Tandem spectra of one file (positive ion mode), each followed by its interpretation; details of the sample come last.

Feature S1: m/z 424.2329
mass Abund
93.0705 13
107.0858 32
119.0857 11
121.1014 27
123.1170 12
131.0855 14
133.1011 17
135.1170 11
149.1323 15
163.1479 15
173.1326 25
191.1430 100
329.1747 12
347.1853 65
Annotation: Best ion formula, uncertain: C22H34NO7+. Confidence 0.85. Energy setting: 27.5.

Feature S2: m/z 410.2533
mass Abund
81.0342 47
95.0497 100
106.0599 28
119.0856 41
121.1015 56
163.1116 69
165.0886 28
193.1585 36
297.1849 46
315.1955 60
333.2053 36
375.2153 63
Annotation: Best ion formula, uncertain: C22H36NO6+. Confidence 0.90. Energy setting: 27.5.
Chance of each structure for C22H32O6 [M+NH4]+: 10% CC(=O)OC1CCC2(C)C(C(=O)C(O)C(C)C2(O)CCc2ccoc2)C1(C)C; 90% none of these

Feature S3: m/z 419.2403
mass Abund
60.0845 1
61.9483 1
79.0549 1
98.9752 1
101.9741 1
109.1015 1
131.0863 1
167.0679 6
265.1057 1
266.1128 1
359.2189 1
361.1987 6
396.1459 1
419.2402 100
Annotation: Neutral losses: C2H4O2 to 359.2189. Best ion formula, uncertain: C22H36NaO6+. Confidence 0.83. Energy setting: 27.5.

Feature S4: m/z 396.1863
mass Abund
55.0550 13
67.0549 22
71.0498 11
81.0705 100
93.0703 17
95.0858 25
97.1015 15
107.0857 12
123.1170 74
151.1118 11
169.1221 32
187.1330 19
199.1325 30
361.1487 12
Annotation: Neutral losses: H2O + NH3 to 361.1487. Likely formula C16H26O10 ([M+NH4]+, ion C16H30NO10+). Confidence 0.77. Energy setting: 27.5.

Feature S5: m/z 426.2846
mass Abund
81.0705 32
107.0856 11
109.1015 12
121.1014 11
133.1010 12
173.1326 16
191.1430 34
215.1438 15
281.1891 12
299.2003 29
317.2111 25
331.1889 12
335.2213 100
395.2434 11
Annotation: Neutral losses: CH5N to 395.2434, C3H9NO2 to 335.2213. Likely formula C23H36O6 ([M+NH4]+, ion C23H40NO6+). Confidence 0.76. Energy setting: 27.5.

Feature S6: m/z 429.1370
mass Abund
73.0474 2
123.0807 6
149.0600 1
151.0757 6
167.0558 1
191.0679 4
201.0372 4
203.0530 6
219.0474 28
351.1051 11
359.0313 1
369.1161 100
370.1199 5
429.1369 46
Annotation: Neutral losses: C2H4O2 to 369.1161. [M+Na]+ of C17H26O11; a weak lead is 8-O-acetylharpagide, CC(=O)OC1(C)CC(O)C2(O)C=COC(OC3OC(CO)C(O)C(O)C3O)C12 or something close to it. Confidence 0.64. Energy setting: 27.5.
Chance of each structure for C17H26O11 [M+Na]+: 34% 8-O-acetylharpagide, CC(=O)OC1(C)CC(O)C2(O)C=COC(OC3OC(CO)C(O)C(O)C3O)C12; 66% none of these

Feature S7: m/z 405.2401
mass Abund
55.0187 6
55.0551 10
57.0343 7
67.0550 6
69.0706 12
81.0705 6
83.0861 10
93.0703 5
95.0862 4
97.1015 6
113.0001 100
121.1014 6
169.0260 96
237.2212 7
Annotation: Low-mass fragments fit 121.1014 C9H13+, 97.1015 C7H13+, 83.0861 C6H11+, 81.0705 C6H9+. Tentative formulas, best first: C20H38O6P+ 0.52. The first would be C20H37O6P as [M+H]+. Energy setting: 27.5.

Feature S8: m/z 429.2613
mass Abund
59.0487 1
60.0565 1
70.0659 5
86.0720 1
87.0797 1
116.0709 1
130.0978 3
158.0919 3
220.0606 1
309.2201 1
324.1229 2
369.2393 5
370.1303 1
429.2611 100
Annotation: Low-mass fragments fit 130.0978 C5H12N3O+, 116.0709 C5H10NO2+, 59.0487 C3H7O+. Energy setting: 27.5.

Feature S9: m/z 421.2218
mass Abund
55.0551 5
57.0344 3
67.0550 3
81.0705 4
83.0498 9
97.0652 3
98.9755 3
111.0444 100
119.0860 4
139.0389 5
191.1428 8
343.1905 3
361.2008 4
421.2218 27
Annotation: Best ion formula, uncertain: C23H33O7+. Confidence 0.84. Energy setting: 27.5.
Chance of each structure for C23H32O7 [M+H]+: 14% COC1OC(OC(C)=O)C23OC2CCC2C(C)(CCC4=CC(=O)OC4)C(C)CCC123; 8% COC1OC(OC(C)=O)C23CCC(C)C(C)(CCC4=CC(=O)OC4)C2CCC2OC213; 4% COC(=O)C12C(OC(C)=O)CC(C)C(C)(CCC3=CC(=O)OC3)C1CCC1OC12C; 74% none of these

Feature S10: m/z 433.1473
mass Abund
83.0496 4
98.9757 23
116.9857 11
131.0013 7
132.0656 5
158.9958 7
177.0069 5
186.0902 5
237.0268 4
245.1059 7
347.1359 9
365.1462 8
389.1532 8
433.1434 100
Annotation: Low-mass fragments fit 132.0656 C5H10NO3+, 83.0496 C5H7O+. Energy setting: 27.5.

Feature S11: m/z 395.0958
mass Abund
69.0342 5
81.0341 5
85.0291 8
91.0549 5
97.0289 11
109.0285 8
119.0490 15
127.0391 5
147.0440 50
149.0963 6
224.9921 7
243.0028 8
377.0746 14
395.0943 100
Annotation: Low-mass fragments fit 149.0963 C10H13O+, 127.0391 C6H7O3+, 109.0285 C6H5O2+, 97.0289 C5H5O2+, 91.0549 C7H7+, 85.0291 C4H5O2+, 81.0341 C5H5O+. Tentative formulas, best first: C19H18ClF2N2O3+ 0.19. Energy setting: 27.5.

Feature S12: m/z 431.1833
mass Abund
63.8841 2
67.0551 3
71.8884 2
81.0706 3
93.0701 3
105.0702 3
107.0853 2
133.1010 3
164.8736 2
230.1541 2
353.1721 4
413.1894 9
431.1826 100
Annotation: Low-mass fragments fit 133.1010 C10H13+, 107.0853 C8H11+, 105.0702 C8H9+, 93.0701 C7H9+. Energy setting: 27.5.

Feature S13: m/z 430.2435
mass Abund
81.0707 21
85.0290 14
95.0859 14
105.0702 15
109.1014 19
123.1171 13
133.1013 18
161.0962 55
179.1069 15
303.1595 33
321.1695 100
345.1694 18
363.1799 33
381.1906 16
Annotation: Best ion formula, uncertain: C21H36NO8+. Confidence 0.82. Energy setting: 27.5.

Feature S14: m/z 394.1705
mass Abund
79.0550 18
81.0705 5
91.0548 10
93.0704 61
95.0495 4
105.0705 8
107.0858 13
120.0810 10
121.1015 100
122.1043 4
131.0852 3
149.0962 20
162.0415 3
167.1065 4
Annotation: Best ion formula, uncertain: C16H28NO10+. Confidence 0.51. Energy setting: 27.5.

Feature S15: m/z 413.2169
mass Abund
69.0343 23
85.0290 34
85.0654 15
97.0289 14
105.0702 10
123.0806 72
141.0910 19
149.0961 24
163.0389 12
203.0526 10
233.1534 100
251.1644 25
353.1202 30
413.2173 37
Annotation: Neutral losses: C6H10O5 to 251.1644, C6H12O6 to 233.1534. Likely formula C21H32O8 ([M+H]+, ion C21H33O8+). Confidence 0.81. Energy setting: 27.5.

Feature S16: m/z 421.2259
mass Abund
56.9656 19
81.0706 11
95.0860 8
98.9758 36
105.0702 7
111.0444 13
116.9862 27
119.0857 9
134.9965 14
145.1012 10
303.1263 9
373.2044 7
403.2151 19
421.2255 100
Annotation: Neutral losses: H2O to 403.2151. Low-mass fragments fit 145.1012 C11H13+, 119.0857 C9H11+, 111.0444 C6H7O2+, 105.0702 C8H9+, 95.0860 C7H11+. Energy setting: 27.5.

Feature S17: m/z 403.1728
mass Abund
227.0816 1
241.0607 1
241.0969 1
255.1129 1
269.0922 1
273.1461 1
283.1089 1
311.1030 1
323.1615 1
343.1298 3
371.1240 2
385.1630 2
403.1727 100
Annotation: Neutral losses: H2O to 385.1630. Energy setting: 27.5.

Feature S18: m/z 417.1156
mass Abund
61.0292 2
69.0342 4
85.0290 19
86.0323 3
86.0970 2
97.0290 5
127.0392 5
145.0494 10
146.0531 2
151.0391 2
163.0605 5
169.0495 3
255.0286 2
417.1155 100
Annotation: Best ion formula, uncertain: C19H22NaO9+. Confidence 0.64. Energy setting: 27.5.

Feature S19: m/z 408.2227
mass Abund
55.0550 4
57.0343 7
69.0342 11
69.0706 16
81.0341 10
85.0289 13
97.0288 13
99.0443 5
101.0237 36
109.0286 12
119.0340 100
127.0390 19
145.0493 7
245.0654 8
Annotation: Best ion formula, uncertain: C18H34NO9+. Confidence 0.83. Energy setting: 27.5.

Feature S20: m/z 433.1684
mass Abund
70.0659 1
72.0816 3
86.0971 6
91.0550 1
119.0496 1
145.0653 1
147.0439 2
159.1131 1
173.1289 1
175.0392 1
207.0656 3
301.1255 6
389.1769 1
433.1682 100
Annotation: Neutral losses: C5H8O4 to 301.1255. Low-mass fragments fit 173.1289 C8H17N2O2+, 159.1131 C7H15N2O2+, 86.0971 C5H12N+. Possible markers: 86.0971 (leucine or isoleucine immonium). Energy setting: 27.5.

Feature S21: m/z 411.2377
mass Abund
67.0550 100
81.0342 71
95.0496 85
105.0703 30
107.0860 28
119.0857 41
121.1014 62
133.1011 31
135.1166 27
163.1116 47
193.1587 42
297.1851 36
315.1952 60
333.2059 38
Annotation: [M+H]+ of C22H34O7; probably Forskolin, C=CC1(C)CC(=O)C2(O)C(C)(O1)C(OC(C)=O)C(O)C1C(C)(C)CCC(O)C12C or a near isomer. Confidence 0.80. Energy setting: 27.5.
Chance of each structure for C22H34O7 [M+H]+: 36% Forskolin, C=CC1(C)CC(=O)C2(O)C(C)(O1)C(OC(C)=O)C(O)C1C(C)(C)CCC(O)C12C; 14% Isoforskolin, C=CC1(C)CC(=O)C2(O)C(C)(O1)C(O)C(OC(C)=O)C1C(C)(C)CCC(O)C12C; 9% C=CC1(C)CC(=O)C2(O1)C(C)C(O)(OC(C)=O)C(O)C1C(C)(C)CCC(O)C12C; 8% C=CC1(C)CC(=O)C2(O)C(C)(CC(O)C3C(C)(C)CCC(O)(OC(C)=O)C32C)O1; 5% C=CC1(C)CC(=O)C2(O1)C(C)(O)C(OC(C)=O)C(O)C1C(C)(C)CCC(O)C12C; 28% none of these

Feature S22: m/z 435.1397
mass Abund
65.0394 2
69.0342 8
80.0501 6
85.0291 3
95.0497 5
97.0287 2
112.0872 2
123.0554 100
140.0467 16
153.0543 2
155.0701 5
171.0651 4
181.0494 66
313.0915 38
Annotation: Low-mass fragments fit 123.0554 C6H7N2O+, 80.0501 C5H6N+. Tentative formulas, best first: C20H23N2O9+ 0.81. The first would be C20H22N2O9 as [M+H]+. Energy setting: 27.5.

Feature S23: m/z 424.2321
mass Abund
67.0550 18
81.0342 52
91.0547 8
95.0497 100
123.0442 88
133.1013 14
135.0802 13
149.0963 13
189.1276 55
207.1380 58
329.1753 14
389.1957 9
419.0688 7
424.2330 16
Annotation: Low-mass fragments fit 149.0963 C10H13O+, 135.0802 C9H11O+, 133.1013 C10H13+, 123.0442 C7H7O2+, 95.0497 C6H7O+, 91.0547 C7H7+. Tentative formulas, best first: C22H34NO7+ 0.17. Energy setting: 27.5.

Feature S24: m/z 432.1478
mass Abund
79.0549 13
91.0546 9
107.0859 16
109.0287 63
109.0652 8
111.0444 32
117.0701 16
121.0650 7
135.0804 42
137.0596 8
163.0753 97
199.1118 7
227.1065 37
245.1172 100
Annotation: Low-mass fragments fit 135.0804 C9H11O+, 121.0650 C8H9O+, 117.0701 C9H9+, 111.0444 C6H7O2+, 109.0652 C7H9O+, 109.0287 C6H5O2+, 107.0859 C8H11+, 91.0546 C7H7+. Tentative formulas, best first: C22H26NO6S+ 0.64; C16H27NNaO11+ 0.35. The first would be C22H25NO6S as [M+H]+. Energy setting: 27.5.

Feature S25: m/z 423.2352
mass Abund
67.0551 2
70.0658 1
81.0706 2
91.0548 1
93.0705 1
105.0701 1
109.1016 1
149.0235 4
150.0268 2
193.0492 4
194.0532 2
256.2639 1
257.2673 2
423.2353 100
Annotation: Low-mass fragments fit 109.1016 C8H13+, 105.0701 C8H9+, 93.0705 C7H9+, 91.0548 C7H7+, 81.0706 C6H9+. Possible markers: 91.0548 (benzyl or tropylium). Energy setting: 27.5.

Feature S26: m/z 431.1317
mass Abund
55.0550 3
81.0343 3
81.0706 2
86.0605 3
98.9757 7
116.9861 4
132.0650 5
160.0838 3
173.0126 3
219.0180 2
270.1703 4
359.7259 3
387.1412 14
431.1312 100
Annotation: Neutral losses: CO2 to 387.1412. Low-mass fragments fit 86.0605 C4H8NO+. Energy setting: 27.5.

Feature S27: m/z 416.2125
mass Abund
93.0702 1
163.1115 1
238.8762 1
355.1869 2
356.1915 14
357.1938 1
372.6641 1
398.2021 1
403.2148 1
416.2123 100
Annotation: Neutral losses: C2H4O2 to 356.1915. Tentative formulas, best first: C16H34NO11+ 0.89. Energy setting: 27.5.

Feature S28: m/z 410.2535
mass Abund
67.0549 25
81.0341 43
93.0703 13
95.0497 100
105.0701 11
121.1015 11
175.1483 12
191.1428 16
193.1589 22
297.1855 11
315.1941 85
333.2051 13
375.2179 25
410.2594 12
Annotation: Neutral losses: H2O + NH3 to 375.2179. Likely formula C22H32O6 ([M+NH4]+, ion C22H36NO6+). Confidence 0.81. Energy setting: 27.5.

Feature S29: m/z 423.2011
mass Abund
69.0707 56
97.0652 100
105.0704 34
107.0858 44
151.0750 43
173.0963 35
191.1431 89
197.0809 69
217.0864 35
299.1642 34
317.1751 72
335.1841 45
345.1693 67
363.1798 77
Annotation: Neutral losses: C2H4O2 to 363.1798. Likely formula C22H30O8 ([M+H]+, ion C22H31O8+). Confidence 0.84. Energy setting: 27.5.

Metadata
Source given for the study: Leonurus japonicus
Acquired on: Q Exactive
Title: Reference metabolome of Leonurus japonicus, several tissues, redundant spectra removed
